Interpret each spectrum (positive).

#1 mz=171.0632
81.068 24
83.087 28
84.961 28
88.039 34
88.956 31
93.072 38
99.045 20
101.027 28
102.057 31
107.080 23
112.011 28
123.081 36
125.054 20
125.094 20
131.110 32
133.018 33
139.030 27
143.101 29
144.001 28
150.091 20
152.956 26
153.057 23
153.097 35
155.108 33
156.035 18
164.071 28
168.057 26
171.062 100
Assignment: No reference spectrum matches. Formula: undetermined. Small ions: 99.045 C5H7O2+. Retention 1.7 min.

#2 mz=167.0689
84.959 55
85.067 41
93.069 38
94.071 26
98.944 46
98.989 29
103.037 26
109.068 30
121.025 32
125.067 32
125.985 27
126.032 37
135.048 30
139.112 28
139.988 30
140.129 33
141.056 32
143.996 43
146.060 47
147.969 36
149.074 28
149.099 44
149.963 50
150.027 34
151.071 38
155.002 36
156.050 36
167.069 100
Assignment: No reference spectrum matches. Formula: undetermined. Precursor loses C2H2O3 to 93.069. Small ions: 93.069 C7H9+. Retention 1.9 min.

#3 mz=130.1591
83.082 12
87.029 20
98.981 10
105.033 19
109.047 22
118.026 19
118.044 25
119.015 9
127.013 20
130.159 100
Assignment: Ion formula probably C8H20N+. Retention 1.9 min.

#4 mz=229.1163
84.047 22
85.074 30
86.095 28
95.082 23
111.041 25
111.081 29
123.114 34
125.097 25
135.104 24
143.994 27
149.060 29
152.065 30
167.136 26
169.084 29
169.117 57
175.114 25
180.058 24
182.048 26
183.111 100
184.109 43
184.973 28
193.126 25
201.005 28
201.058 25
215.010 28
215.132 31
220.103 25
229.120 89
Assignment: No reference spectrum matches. Formula: undetermined. Precursor loses CH2O2 to 183.111. Retention 1.8 min.

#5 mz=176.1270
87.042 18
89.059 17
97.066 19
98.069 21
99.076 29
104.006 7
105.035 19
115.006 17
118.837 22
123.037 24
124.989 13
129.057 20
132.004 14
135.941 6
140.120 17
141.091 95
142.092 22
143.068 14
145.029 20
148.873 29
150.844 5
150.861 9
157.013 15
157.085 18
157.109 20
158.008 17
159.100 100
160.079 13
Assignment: Ion formula C8H18NO3+; adduct and structure open. A better scan would help confirm this. Much of the strong signal is not assigned to this ion. Retention 2.2 min.

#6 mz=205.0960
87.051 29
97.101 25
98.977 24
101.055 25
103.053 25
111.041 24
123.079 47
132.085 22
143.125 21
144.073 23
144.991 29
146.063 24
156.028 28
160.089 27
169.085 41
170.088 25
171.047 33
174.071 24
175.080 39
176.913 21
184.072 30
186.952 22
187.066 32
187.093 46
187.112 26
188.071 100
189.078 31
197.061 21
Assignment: Ion formula probably C11H13N2O2+. A better scan would help confirm this. Much of the strong signal is not assigned to this ion. Retention 2.0 min.

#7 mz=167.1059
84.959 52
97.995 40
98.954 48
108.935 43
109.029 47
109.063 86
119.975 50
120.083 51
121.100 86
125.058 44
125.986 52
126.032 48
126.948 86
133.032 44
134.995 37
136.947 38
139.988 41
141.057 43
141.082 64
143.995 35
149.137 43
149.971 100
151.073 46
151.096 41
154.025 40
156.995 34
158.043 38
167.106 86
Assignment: Ion formula probably C10H15O2+. Much of the strong signal is not assigned to this ion. Retention 1.9 min.

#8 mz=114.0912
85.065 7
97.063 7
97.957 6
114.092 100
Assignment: Ion formula C6H12NO+; adduct and structure open. A better scan would help confirm this. Retention 2.1 min.

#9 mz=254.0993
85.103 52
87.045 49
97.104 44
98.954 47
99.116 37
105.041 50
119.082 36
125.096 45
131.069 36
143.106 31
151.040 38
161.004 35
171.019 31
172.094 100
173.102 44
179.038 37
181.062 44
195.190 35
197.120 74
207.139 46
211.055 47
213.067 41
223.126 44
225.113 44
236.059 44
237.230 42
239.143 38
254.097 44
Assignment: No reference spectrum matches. Formula: undetermined. Small ions: 173.102 C6H13N4O2+, 99.116 C7H15+, 87.045 C4H7O2+. Retention 1.9 min.

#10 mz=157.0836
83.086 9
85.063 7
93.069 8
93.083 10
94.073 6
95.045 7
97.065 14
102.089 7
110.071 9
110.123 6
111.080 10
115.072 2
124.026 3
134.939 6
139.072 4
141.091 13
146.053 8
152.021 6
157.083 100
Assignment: Ion formula probably C6H14NaO3+. Retention 2.0 min.

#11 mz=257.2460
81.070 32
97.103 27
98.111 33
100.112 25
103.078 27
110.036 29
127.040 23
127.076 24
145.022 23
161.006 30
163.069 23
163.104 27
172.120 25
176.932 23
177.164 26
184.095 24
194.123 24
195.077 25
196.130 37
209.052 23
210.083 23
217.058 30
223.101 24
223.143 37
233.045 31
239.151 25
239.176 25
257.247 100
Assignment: Ion formula probably C16H33O2+. A better scan would help confirm this. Much of the strong signal is not assigned to this ion. Retention 2.0 min.

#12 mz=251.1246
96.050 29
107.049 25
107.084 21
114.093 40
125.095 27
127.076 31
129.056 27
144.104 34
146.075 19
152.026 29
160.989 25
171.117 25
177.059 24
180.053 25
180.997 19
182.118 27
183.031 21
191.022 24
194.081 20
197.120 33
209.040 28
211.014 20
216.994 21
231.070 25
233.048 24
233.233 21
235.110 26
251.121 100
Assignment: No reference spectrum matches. Formula: undetermined. Small ions: 127.076 C7H11O2+. Retention 1.9 min.

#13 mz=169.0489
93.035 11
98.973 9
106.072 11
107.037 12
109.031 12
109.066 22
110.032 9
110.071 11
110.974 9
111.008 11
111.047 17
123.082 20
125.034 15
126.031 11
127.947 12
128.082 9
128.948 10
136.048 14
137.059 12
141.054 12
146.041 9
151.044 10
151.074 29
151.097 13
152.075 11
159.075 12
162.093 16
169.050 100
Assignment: Ion formula probably C8H9O4+. A better scan would help confirm this. Retention 2.3 min.

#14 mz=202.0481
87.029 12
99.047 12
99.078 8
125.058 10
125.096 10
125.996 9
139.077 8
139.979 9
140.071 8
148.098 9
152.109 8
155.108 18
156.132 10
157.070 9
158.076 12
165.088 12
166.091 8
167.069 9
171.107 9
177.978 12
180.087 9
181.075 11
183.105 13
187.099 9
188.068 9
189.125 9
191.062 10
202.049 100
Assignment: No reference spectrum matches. Formula: undetermined. Retention 1.7 min.

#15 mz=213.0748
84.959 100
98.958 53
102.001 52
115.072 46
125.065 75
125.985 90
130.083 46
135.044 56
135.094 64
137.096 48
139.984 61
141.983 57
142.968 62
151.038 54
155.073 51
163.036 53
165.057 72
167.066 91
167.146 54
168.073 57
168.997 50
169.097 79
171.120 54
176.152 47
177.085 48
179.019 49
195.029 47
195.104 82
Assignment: Ion formula C10H13O5+; adduct and structure open. A better scan would help confirm this. Much of the strong signal is not assigned to this ion. Retention 1.7 min.

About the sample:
Organism: Homo sapiens
Acquired on: maXis
Sample: material: skin of right hand
Data set: Amazon urbanization skin and environmental samples
Repository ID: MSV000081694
